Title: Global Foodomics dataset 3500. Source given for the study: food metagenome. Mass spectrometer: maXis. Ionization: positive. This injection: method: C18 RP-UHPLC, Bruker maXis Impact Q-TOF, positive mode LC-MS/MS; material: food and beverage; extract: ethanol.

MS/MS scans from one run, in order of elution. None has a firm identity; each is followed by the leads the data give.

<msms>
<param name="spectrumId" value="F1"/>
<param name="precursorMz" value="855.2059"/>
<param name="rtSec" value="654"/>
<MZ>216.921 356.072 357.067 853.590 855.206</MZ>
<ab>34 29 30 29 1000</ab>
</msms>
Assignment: Likely siloxane background ion. This scan alone may not settle the call. (p = 0.93)

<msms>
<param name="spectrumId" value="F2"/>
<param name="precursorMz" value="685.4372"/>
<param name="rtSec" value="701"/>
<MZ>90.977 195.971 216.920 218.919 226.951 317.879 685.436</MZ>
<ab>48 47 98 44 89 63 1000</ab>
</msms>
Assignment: Composition C42H63NaO4P+; not identified further. This ion alone may not settle the call.

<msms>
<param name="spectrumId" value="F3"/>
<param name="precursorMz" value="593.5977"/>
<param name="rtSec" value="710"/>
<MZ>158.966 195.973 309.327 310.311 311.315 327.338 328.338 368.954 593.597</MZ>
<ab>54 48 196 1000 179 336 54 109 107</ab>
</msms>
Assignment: [M+H]+ of C38H76N2O2; probably CCCCCCCCCCCCCCCCCC(=O)NCCNC(=O)CCCCCCCCCCCCCCCCC or a near isomer. Class: Fatty Acyls. (p = 0.75).
Candidates for C38H76N2O2 [M+H]+, with the chance of each: CCCCCCCCCCCCCCCCCC(=O)NCCNC(=O)CCCCCCCCCCCCCCCCC, p=0.75; other, p=0.25
Fragment ions: 309.327 = C20H41N2+; 310.311 = C20H40NO+; 327.338 = C20H43N2O+; 593.597 = C38H77N2O2+ precursor
